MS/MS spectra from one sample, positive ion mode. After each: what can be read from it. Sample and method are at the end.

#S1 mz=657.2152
149.0232; 0.043 <C8H5O3+>,
277.0683; 0.050 <C12H14NaO6+>,
305.0627; 0.212 <C13H14NaO7+>,
375.1073; 0.035,
375.1454; 0.091,
403.1352; 0.147 <C19H24NaO8+>,
541.0282; 0.045,
541.0655; 0.099,
541.1474; 1.000,
542.1508; 0.245
Call: Likely formula C31H38O14 ([M+Na]+, ion C31H38NaO14+). This scan alone may not settle the call. (p = 0.75). Retention 16.3 min.

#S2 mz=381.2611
127.0367; 0.005,
129.0521; 0.006,
171.0629; 0.427 <C6H12NaO4+>,
172.0663; 0.018,
173.0786; 0.081 <C6H14NaO4+>,
381.2614; 1.000 <precursor>
Call: Ion formula probably C20H38NaO5+. (p = 0.67). Retention 16.5 min.

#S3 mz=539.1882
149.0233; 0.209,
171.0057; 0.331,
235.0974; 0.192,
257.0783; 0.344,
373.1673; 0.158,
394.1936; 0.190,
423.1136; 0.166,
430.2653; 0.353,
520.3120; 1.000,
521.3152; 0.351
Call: Ion formula C27H32NaO10+; adduct and structure open. Another ion of the same compound would help confirm this. Retention 16.4 min.

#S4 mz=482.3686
57.0333; 1.000 <C3H5O+>,
59.0489; 0.627 <C3H7O+>,
81.0698; 0.265 <C6H9+>,
97.0647; 0.199 <C6H9O+>,
99.0803; 0.450 <C6H11O+>,
101.0961; 0.096 <C6H13O+>,
115.0753; 0.760 <C6H11O2+>,
117.0911; 0.177 <C6H13O2+>,
149.0240; 0.088 <C8H5O3+>,
157.1225; 0.733 <C9H17O2+>
Call: Likely formula C24H48O8 ([M+NH4]+, ion C24H52NO8+). (p = 0.88). Retention 16.5 min.
Ranked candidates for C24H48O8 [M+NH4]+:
- C=CCOCC(C)OCC(C)OCC(C)OCC(C)OCC(C)OCC(C)OCC(C)O (in silico), p=0.22
- none of these, p=0.78

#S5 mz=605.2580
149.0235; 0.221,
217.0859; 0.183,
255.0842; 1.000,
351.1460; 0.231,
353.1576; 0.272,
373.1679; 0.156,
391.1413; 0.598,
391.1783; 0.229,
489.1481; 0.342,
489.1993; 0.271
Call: Ion formula probably C31H41O12+. This scan alone may not settle the call. Retention 16.6 min.

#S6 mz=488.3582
60.0806; 0.012,
73.0283; 0.019,
86.0963; 0.036,
104.1069; 1.000 <C5H14NO+>,
105.1101; 0.048,
132.1020; 0.305 <C6H14NO2+>,
133.1057; 0.015,
178.1075; 0.109 <C7H16NO4+>,
252.1439; 0.020,
488.3588; 0.260 <precursor>
Call: Likely CCCCCCC=CCCCCCCCC(=O)OCC(O)COC(OCC[N+](C)(C)C)C(=O)[O-] or a close isomer (C26H49NO7, [M+H]+). (p = 0.77). Retention 16.2 min.
Ranked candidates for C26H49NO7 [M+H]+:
- CCCCCCC=CCCCCCCCC(=O)OCC(O)COC(OCC[N+](C)(C)C)C(=O)[O-], p=0.77
- none of these, p=0.23

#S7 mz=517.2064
149.0234; 1.000 <C8H5O3+>,
184.0733; 0.078,
189.0544; 0.142 <C11H9O3+>,
207.0653; 0.363 <C11H11O4+>,
217.0857; 0.069 <C13H13O3+>,
235.0975; 0.056,
253.1068; 0.150 <C13H17O5+>,
293.1383; 0.208 <C16H21O5+>,
383.1176; 0.042,
401.1218; 0.064
Call: Likely formula C27H32O10 ([M+H]+, ion C27H33O10+). (p = 0.84). Retention 16.4 min.

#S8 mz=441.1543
69.0697; 0.049 <C5H9+>,
149.0233; 1.000 <C8H5O3+>,
167.0343; 0.012,
189.0547; 0.187 <C11H9O3+>,
207.0650; 0.029,
217.0860; 0.112 <C13H13O3+>,
235.0964; 0.057 <C13H15O4+>,
373.0920; 0.011,
383.1122; 0.053 <C21H19O7+ (loss of C3H6O)>,
401.1230; 0.066 <C21H21O8+ (loss of C3H4)>
Call: [M+H]+ of C24H24O8; a weak lead is pharacine, O=C1OCCCCOC(=O)c2ccc(cc2)C(=O)OCCCCOC(=O)c2ccc1cc2 or something close to it. (p = 0.51). Retention 16.4 min.

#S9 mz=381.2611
171.0629; 0.451 <C6H12NaO4+>,
172.0662; 0.015,
173.0784; 0.087 <C6H14NaO4+>,
381.2613; 1.000 <precursor>
Call: Ion formula probably C20H38NaO5+. (p = 0.67). Retention 16.4 min.

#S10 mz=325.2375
81.0697; 0.390 <C6H9+>,
93.0697; 0.358 <C7H9+>,
95.0854; 0.353 <C7H11+>,
121.1012; 0.516 <C9H13+>,
123.1168; 0.322 <C9H15+>,
135.1169; 1.000 <C10H15+>,
149.1326; 0.502 <C11H17+>,
205.1952; 0.354 <C15H25+>,
215.1796; 0.453 <C16H23+>,
233.1902; 0.604 <C16H25O+ (loss of C3H8O3)>
Call: Probably MG 16:3, C19H32O4, as [M+H]+. (p = 0.87). Retention 16.2 min.

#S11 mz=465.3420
57.0333; 1.000 <C3H5O+>,
59.0490; 0.555 <C3H7O+>,
81.0698; 0.220 <C6H9+>,
97.0648; 0.149 <C6H9O+>,
99.0804; 0.267 <C6H11O+>,
115.0752; 0.670 <C6H11O2+>,
117.0911; 0.181 <C6H13O2+>,
157.1224; 0.342 <C9H17O2+>,
331.1303; 0.222,
377.0963; 0.103
Call: Likely formula C24H48O8 ([M+H]+, ion C24H49O8+). (p = 0.87). Retention 16.6 min.
Ranked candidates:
- C=CCOCC(C)OCC(C)OCC(C)OCC(C)OCC(C)OCC(C)OCC(C)O as [M+H]+ (in silico), p=0.16
- PPG (8), CC(O)COC(C)COC(C)COC(C)COC(C)COC(C)COC(C)COC(C)CO as [M+H-H2O]+, p=0.10
- none of these, p=0.74

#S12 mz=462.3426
60.0806; 0.013,
73.0283; 0.014,
86.0963; 0.033,
104.1069; 1.000 <C5H14NO+>,
105.1101; 0.055,
132.1019; 0.252 <C6H14NO2+>,
133.1054; 0.015,
462.3427; 0.341 <precursor>
Call: [M+H]+ of C24H47NO7; a weak lead is LDGCC 14:0, CCCCCCCCCCCCCC(=O)OCC(O)COC(OCC[N+](C)(C)C)C(=O)[O-] or something close to it. (p = 0.63). Retention 16.2 min.
Ranked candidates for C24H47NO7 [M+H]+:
- LDGCC 14:0, CCCCCCCCCCCCCC(=O)OCC(O)COC(OCC[N+](C)(C)C)C(=O)[O-], p=0.63
- none of these, p=0.37

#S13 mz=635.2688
149.0233; 1.000 <C8H5O3+>,
189.0547; 0.335 <C11H9O3+>,
193.0496; 0.434 <C10H9O4+>,
207.0650; 0.329 <C11H11O4+>,
255.0478; 0.608,
255.0843; 0.512,
295.1177; 0.283 <C15H19O6+>,
403.1348; 0.274,
421.1462; 0.311,
563.3918; 0.306
Call: Likely formula C32H42O13 ([M+H]+, ion C32H43O13+). Another ion of the same compound would help confirm this. (p = 0.88). Retention 16.1 min.

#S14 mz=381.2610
171.0629; 0.428 <C6H12NaO4+>,
172.0662; 0.019,
173.0784; 0.079 <C6H14NaO4+>,
381.2612; 1.000 <precursor>
Call: Ion formula probably C20H38NaO5+. (p = 0.67). Retention 16.5 min.

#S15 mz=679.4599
149.0240; 1.000 <C8H5O3+>,
673.6962; 0.867
Call: Likely PPG (11), CC(O)COC(C)COC(C)COC(C)COC(C)COC(C)COC(C)COC(C)COC(C)COC(C)COC(C)CO (C33H68O12, [M+Na]+). Another ion of the same compound would help confirm this. (p = 0.77). Retention 16.6 min.

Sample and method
Source given for the study: environmental samples
Mass spectrometer: Q Exactive
Preparation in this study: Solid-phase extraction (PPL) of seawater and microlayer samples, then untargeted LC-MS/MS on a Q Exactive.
Extract: solid-phase extraction (PPL)
Material: total organic matter
Setting: seaspray mesocosm
Data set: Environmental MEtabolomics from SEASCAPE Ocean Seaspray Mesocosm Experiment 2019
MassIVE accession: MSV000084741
